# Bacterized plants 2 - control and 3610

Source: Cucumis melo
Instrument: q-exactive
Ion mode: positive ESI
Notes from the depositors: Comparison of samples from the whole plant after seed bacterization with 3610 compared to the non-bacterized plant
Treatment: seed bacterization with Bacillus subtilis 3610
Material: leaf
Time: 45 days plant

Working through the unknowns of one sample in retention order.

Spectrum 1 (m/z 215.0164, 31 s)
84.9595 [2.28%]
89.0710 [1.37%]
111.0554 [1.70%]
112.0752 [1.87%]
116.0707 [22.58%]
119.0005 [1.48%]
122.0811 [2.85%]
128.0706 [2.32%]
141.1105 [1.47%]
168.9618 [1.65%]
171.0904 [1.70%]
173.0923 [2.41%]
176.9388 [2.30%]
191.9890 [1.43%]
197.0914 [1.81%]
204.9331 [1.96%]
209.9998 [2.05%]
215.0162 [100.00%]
Likely inorganic or metal-containing ion. This scan alone may not settle the call.

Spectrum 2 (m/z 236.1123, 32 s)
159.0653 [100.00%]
Ion formula probably C9H18NO6+.
Candidates for C9H14O6 [M+NH4]+, with the chance of each: triacetin, CC(=O)OCC(COC(C)=O)OC(C)=O 40% | other 60%
Peaks: 159.0653 = C7H11O4+

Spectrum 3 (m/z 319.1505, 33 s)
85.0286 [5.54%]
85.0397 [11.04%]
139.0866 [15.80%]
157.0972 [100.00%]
Ion formula probably C13H23N2O7+.
Peaks: 85.0286 = C4H5O2+ | 85.0397 = C3H5N2O+ | 139.0866 = C7H11N2O+ | 157.0972 = C7H13N2O2+

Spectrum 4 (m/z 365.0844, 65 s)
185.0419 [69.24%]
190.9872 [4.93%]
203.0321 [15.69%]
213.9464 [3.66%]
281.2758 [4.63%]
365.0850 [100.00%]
[M+Na]+ of C15H18O9; a weak lead is Glucocaffeic acid, O=C(O)C=Cc1ccc(OC2OC(CO)C(O)C(O)C2O)c(O)c1 or something close to it.
Candidates for C15H18O9 [M+Na]+, with the chance of each: Caffeic acid hexoside, O=C(C=Cc1ccc(O)c(O)c1)OC1OC(CO)C(O)C(O)C1O 16% | Glucocaffeic acid, O=C(O)C=Cc1ccc(OC2OC(CO)C(O)C(O)C2O)c(O)c1 9% | Caffeic acid 3-glucoside, O=C(O)C=Cc1ccc(O)c(OC2OC(CO)C(O)C(O)C2O)c1 3% | O=C(O)C(=Cc1ccc(O)cc1)OC1OC(CO)C(O)C(O)C1O 3% | other 69%
Peaks: 185.0419 = C6H10NaO5+ | 203.0321 = C9H8NaO4+ | 365.0850 = C15H18NaO9+ (precursor)

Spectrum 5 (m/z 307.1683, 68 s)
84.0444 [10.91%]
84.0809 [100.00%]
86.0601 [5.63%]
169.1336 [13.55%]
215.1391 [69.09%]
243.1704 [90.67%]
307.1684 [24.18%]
Ranked ion formulas (unconfirmed): C13H27N2O4S+ (score 0.72, explains 94%). The first would be C13H26N2O4S as [M+H]+. If C13H27N2O4S+: peaks explained: 243.1704 C12H23N2O3+, 215.1391 C10H19N2O3+, 169.1336 C9H17N2O+, 86.0601 C4H8NO+, 84.0809 C5H10N+, 84.0444 C4H6NO+. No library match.

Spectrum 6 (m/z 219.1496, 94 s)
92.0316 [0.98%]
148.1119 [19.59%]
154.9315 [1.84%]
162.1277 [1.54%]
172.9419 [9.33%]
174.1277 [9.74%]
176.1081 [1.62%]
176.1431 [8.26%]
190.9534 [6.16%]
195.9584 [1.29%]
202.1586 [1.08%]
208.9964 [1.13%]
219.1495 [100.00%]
Ion formula probably C13H19N2O+. This spectrum alone may not be enough to confirm it.
Peaks: 148.1119 = C10H14N+ | 162.1277 = C11H16N+ | 174.1277 = C12H16N+ | 176.1431 = C12H18N+ | 219.1495 = C13H19N2O+ (precursor)

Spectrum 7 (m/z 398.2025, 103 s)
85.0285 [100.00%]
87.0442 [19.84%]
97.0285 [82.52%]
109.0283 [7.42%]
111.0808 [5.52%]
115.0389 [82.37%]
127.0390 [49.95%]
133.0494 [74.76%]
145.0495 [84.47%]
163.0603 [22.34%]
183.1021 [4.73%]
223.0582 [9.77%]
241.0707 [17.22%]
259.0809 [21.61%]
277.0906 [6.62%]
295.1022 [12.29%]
[M+NH4]+ of C16H28O10; a weak lead is C=C(C)CCOC1OC(COC2OCC(O)C(O)C2O)C(O)C(O)C1O or something close to it. Class: Fatty Acyls.
Candidates for C16H28O10 [M+NH4]+, with the chance of each: C=C(C)CCOC1OC(COC2OCC(O)C(O)C2O)C(O)C(O)C1O 8% | C=C(C)CCOC1OC(COC2OC(CO)C(O)C2O)C(O)C(O)C1O 5% | CCC=CCOC1OC(COC2OCC(O)C(O)C2O)C(O)C(O)C1O 5% | other 82%
Peaks: 85.0285 = C4H5O2+ | 87.0442 = C4H7O2+ | 97.0285 = C5H5O2+ | 109.0283 = C6H5O2+ | 111.0808 = C7H11O+ | 115.0389 = C5H7O3+ | 127.0390 = C6H7O3+ | 133.0494 = C5H9O4+ | 145.0495 = C6H9O4+ | 163.0603 = C6H11O5+ | 183.1021 = C10H15O3+ | 295.1022 = C11H19O9+

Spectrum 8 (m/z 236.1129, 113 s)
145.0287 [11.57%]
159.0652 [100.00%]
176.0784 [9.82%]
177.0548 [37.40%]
[M+NH4]+ of C9H14O6; a weak lead is triacetin, CC(=O)OCC(COC(C)=O)OC(C)=O or something close to it. This scan alone may not settle the call.
Candidates for C9H14O6 [M+NH4]+, with the chance of each: triacetin, CC(=O)OCC(COC(C)=O)OC(C)=O 40% | other 60%
Peaks: 159.0652 = C7H11O4+

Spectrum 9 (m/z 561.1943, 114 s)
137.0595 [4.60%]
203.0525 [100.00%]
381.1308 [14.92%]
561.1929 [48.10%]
Likely Tanegoside (Not validated), COc1cc(C2OCC(C(OC3OC(CO)C(O)C(O)C3O)c3ccc(O)c(OC)c3)C2CO)ccc1O or a close isomer (C26H34O12, [M+Na]+). Class: Lignan glycosides.
Candidates for C26H34O12 [M+Na]+, with the chance of each: Tanegoside (Not validated), COc1cc(C2OCC(C(OC3OC(CO)C(O)C(O)C3O)c3ccc(O)c(OC)c3)C2CO)ccc1O 18% | other 82%
Peaks: 137.0595 = C8H9O2+ | 203.0525 = C6H12NaO6+ | 381.1308 = C20H22NaO6+ | 561.1929 = C26H34NaO12+ (precursor)

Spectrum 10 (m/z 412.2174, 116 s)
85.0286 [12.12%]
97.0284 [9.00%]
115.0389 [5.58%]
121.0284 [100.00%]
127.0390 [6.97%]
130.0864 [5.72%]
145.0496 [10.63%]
[M+NH4]+ of C17H30O10; a weak lead is 3-Hexenylvicianoside, CCC=CCCOC1OC(COC2OCC(O)C(O)C2O)C(O)C(O)C1O or something close to it.
Peaks: 85.0286 = C4H5O2+ | 97.0284 = C5H5O2+ | 115.0389 = C5H7O3+ | 121.0284 = C7H5O2+ | 127.0390 = C6H7O3+ | 145.0496 = C6H9O4+

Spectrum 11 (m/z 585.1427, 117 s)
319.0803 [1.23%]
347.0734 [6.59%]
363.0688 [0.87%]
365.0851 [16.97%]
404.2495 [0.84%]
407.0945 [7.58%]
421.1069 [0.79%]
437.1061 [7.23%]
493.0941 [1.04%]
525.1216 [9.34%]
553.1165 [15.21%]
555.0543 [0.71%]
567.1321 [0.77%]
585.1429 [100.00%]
Ion formula probably C23H30NaO16+.
Peaks: 319.0803 = C16H15O7+ | 347.0734 = C15H16NaO8+ | 363.0688 = C15H16NaO9+ | 365.0851 = C15H18NaO9+ | 407.0945 = C17H20NaO10+ | 437.1061 = C18H22NaO11+ | 493.0941 = C20H22NaO13+ | 525.1216 = C21H26NaO14+ | 553.1165 = C22H26NaO15+ | 567.1321 = C23H28NaO15+ | 585.1429 = C23H30NaO16+ (precursor)

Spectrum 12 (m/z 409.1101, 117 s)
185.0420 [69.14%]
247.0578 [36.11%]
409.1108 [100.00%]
Ion formula probably C17H22NaO10+.
Peaks: 185.0420 = C6H10NaO5+ | 247.0578 = C11H12NaO5+ | 409.1108 = C17H22NaO10+ (precursor)

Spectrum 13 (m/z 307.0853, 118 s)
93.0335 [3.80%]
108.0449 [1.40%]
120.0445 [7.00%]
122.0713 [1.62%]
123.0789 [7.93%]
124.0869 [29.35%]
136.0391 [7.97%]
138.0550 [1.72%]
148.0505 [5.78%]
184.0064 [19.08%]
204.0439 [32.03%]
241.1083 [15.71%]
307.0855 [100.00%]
[M+H]+ of C13H14N4O3S, probably Cc1cc(C)nc(NS(=O)(=O)c2ccc(NC=O)cc2)n1. Class: Benzene and substituted derivatives.
Candidates for C13H14N4O3S [M+H]+, with the chance of each: Cc1cc(C)nc(NS(=O)(=O)c2ccc(NC=O)cc2)n1 73% | other 27%
Peaks: 93.0335 = C6H5O+ | 108.0449 = C6H6NO+ | 120.0445 = C7H6NO+ (piece *c1ccc(NC=O)cc1) | 122.0713 = C6H8N3+ (piece *Nc1nc(C)cc(C)n1) | 123.0789 = C6H9N3+• | 124.0869 = C6H10N3+ (piece *Nc1nc(C)cc(C)n1) | 136.0391 = C7H6NO2+ | 138.0550 = C7H8NO2+ | 148.0505 = C7H6N3O+ | 184.0064 = C7H6NO3S+ (piece *S(=O)(=O)c1ccc(NC=O)cc1) | 204.0439 = C6H10N3O3S+ | 241.1083 = C13H13N4O+ | 307.0855 = C13H15N4O3S+ (precursor)

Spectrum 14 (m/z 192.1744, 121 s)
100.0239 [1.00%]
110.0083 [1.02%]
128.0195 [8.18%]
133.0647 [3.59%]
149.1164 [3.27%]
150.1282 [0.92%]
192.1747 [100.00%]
Losses from the precursor: C3H6 to 150.1282. Fragments with one fitting formula: 150.1282 C10H16N+. No confident formula. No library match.

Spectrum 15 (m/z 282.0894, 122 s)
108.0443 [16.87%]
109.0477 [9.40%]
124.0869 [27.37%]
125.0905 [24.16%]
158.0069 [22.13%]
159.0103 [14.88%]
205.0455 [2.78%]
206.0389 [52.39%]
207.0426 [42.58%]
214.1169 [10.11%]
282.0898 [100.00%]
Fragments with one fitting formula: 124.0869 C6H10N3+, 108.0443 C6H6NO+. No confident formula. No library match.

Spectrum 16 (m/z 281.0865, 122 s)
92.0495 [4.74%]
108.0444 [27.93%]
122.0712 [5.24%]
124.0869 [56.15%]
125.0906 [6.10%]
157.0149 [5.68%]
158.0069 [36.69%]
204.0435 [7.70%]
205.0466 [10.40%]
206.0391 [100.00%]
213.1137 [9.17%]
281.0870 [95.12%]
Fragments with one fitting formula: 124.0869 C6H10N3+, 122.0712 C6H8N3+, 108.0444 C6H6NO+. No confident formula. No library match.

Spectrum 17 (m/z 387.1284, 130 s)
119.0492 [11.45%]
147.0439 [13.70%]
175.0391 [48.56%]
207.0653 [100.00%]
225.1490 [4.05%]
Likely Sinapoylhexoside, COc1cc(C=CC(=O)OC2OC(CO)C(O)C(O)C2O)cc(OC)c1O or a close isomer (C17H22O10, [M+H]+). Class: Cinnamic acids and derivatives.
Candidates for C17H22O10 [M+H]+, with the chance of each: COc1cc(C=CC(=O)OCC2OC(O)C(O)C(O)C2O)cc(OC)c1O 11% | Sinapoylhexoside, COc1cc(C=CC(=O)OC2OC(CO)C(O)C(O)C2O)cc(OC)c1O 10% | other 79%
Peaks: 119.0492 = C8H7O+ | 147.0439 = C9H7O2+ | 175.0391 = C10H7O3+ | 207.0653 = C11H11O4+ | 225.1490 = C13H21O3+

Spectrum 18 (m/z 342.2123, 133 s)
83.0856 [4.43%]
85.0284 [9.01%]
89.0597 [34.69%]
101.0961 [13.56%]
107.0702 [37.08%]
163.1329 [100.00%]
Likely CCCCOCCOCCOC1OC(CO)C(O)C(O)C1O or a close isomer (C14H28O8, [M+NH4]+). Class: Organooxygen compounds.
Candidates for C14H28O8 [M+NH4]+, with the chance of each: CCCCOCCOCCOC1OC(CO)C(O)C(O)C1O 74% | other 26%
Peaks: 83.0856 = C6H11+ | 85.0284 = C4H5O2+ | 89.0597 = C4H9O2+ | 101.0961 = C6H13O+ | 107.0702 = C4H11O3+ | 163.1329 = C8H19O3+

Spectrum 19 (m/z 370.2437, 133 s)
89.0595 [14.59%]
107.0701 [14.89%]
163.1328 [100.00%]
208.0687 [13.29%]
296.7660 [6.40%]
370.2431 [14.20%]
Ranked ion formulas (unconfirmed): C16H36NO8+ (score 0.72, explains 74%). The first would be C16H32O8 as [M+NH4]+. If C16H36NO8+: fragments: 163.1328 C8H19O3+, 107.0701 C4H11O3+, 89.0595 C4H9O2+. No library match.
